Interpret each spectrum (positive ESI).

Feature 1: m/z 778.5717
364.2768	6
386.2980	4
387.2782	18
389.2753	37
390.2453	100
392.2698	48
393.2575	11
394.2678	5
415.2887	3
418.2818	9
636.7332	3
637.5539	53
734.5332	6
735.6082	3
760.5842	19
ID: Tentatively the lipid PE O-40:6 (C45H80NO7P, [M+H]+). Confidence 0.52. RT 1301 s.
Fragment ions: m/z 393.2575 C30H33+ | m/z 637.5539 C43H73O3+

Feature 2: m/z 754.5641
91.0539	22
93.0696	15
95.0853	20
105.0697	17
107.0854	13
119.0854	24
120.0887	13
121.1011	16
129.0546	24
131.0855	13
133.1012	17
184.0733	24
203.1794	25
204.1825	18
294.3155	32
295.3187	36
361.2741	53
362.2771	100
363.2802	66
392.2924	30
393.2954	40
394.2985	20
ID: Small ions: 133.1012 C10H13+, 131.0855 C10H11+, 129.0546 C6H9O3+, 121.1011 C9H13+, 119.0854 C9H11+, 107.0854 C8H11+, 105.0697 C8H9+, 95.0853 C7H11+, 93.0696 C7H9+, 91.0539 C7H7+. No formula scored well. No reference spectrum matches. RT 1312 s.

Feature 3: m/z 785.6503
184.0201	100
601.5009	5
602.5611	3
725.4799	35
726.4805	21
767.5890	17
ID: Ion formula probably C45H90N2O6P+. RT 1320 s.

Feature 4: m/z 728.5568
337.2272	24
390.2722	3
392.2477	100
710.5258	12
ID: Tentatively the lipid PE 36:1 (C41H80NO8P, [M+H-H2O]+). Confidence 0.68. RT 1326 s.
Fragment ions: m/z 392.2477 C23H37O3P+• | m/z 710.5258 C41H75O7P+•

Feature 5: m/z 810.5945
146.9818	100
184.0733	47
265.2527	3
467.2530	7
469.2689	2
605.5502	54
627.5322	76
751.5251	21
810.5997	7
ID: Ion formula probably C44H86NNaO8P+. A better scan would help confirm this. Confidence 0.89. RT 1328 s.
Fragment ions: m/z 146.9818 C2H5NaO4P+ | m/z 467.2530 C23H41NaO6P+ | m/z 605.5502 C39H73O4+ | m/z 751.5251 C41H77NaO8P+ (C3H9N lost) | m/z 810.5997 C44H86NNaO8P+ (precursor)

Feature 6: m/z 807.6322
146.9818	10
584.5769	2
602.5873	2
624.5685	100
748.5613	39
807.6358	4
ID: Tentatively the lipid SM 40:2;O2 (C45H89N2O6P, [M+Na]+). Confidence 0.51. RT 1337 s.
Fragment ions: m/z 146.9818 C2H5NaO4P+ | m/z 748.5613 C42H80NNaO6P+ (C3H9N lost) | m/z 807.6358 C45H89N2NaO6P+ (precursor)

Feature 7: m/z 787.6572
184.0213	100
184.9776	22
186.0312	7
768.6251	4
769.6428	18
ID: Ion formula probably C45H90N2O6P+. The selected precursor is its M+2 isotope peak. RT 1342 s.

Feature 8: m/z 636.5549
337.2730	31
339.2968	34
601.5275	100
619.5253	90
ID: Ion formula probably C39H74NO5+. Some main peaks are unassigned, so the spectrum may be mixed. RT 1349 s.

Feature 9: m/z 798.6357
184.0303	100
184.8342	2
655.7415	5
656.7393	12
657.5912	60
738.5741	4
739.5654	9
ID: Likely the lipid PC O-38:3 (C46H88NO7P, [M+H]+). A better scan would help confirm this. Confidence 0.73. RT 1349 s.
Fragment ions: m/z 739.5654 C43H80O7P+ (C3H9N lost)

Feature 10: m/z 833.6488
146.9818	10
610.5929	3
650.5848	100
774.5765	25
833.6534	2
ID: Likely the lipid SM 42:3;O2 (C47H91N2O6P, [M+Na]+). Confidence 0.82. RT 1349 s.
Fragment ions: m/z 146.9818 C2H5NaO4P+ | m/z 774.5765 C44H82NNaO6P+ (C3H9N lost) | m/z 833.6534 C47H91N2NaO6P+ (precursor)

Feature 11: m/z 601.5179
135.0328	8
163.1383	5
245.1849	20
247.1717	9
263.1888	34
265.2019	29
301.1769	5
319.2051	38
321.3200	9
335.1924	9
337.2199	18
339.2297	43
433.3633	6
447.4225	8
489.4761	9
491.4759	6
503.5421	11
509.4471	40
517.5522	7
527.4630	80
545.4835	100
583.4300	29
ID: Ion formula probably C39H69O4+. A better scan would help confirm this. Some main peaks are unassigned, so the spectrum may be mixed. RT 1351 s.

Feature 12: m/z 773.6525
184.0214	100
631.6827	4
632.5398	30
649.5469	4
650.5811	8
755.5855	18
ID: Ion formula probably C44H90N2O6P+. A better scan would help confirm this. Some main peaks are unassigned, so the spectrum may be mixed. RT 1354 s.

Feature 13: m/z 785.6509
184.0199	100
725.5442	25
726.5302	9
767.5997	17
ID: Ion formula probably C45H90N2O6P+. RT 1355 s.

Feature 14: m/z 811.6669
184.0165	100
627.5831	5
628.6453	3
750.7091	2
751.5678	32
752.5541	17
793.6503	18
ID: Ion formula probably C47H92N2O6P+. A better scan would help confirm this. Confidence 0.69. RT 1355 s.
Fragment ions: m/z 184.0165 C7H7NO3P+

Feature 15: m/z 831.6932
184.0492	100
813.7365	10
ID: Likely formula C47H95N2O7P ([M+H]+, ion C47H96N2O7P+). A better scan would help confirm this. Confidence 0.77. RT 1356 s.

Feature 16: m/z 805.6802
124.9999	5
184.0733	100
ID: Ion formula probably C45H94N2O7P+. Confidence 0.74. RT 1358 s.
Fragment ions: m/z 124.9999 C2H6O4P+ | m/z 184.0733 C5H15NO4P+

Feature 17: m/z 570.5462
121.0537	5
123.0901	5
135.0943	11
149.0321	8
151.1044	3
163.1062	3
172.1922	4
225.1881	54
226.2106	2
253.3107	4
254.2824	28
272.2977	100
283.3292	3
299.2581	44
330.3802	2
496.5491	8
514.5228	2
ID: Ion formula probably C35H72NO4+. A better scan would help confirm this. RT 1360 s.

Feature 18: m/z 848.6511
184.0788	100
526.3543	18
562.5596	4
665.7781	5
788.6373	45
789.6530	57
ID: Ion formula probably C50H91NO7P+. A better scan would help confirm this. Some main peaks are unassigned, so the spectrum may be mixed. RT 1369 s.

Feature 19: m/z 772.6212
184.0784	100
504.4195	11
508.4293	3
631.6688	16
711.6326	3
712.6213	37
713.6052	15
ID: Ion formula probably C44H87NO7P+. Some main peaks are unassigned, so the spectrum may be mixed. RT 1369 s.

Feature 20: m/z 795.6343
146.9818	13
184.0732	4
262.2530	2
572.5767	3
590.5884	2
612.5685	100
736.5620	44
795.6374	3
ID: Likely formula C44H89N2O6P ([M+Na]+, ion C44H89N2NaO6P+). Class: Sphingolipids. Confidence 0.76. RT 1373 s.
Fragment ions: m/z 146.9818 C2H5NaO4P+ | m/z 736.5620 C41H80NNaO6P+ (C3H9N lost) | m/z 795.6374 C44H89N2NaO6P+ (precursor)

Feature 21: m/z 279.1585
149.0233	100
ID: Likely formula C16H22O4 ([M+H]+, ion C16H23O4+). Class: Benzene and substituted derivatives. Confidence 0.77. RT 1374 s.
Candidates for C16H22O4 [M+H]+, with the chance of each: 27% Dibutyl phthalate, CCCCOC(=O)c1ccccc1C(=O)OCCCC | 7% Diisobutyl phthalate, CC(C)COC(=O)c1ccccc1C(=O)OCC(C)C | 6% Octyl hydrogen phthalate, CCCCCCCCOC(=O)c1ccccc1C(=O)O | 60% other
Fragment ions: m/z 149.0233 C8H5O3+

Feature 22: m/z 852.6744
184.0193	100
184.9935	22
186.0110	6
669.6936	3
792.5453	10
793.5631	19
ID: Ion formula probably C50H93NO7P+. The selected precursor is its M+2 isotope peak. RT 1379 s.

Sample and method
Organism: Homo sapiens
MS platform: LTQ Velos ETD
This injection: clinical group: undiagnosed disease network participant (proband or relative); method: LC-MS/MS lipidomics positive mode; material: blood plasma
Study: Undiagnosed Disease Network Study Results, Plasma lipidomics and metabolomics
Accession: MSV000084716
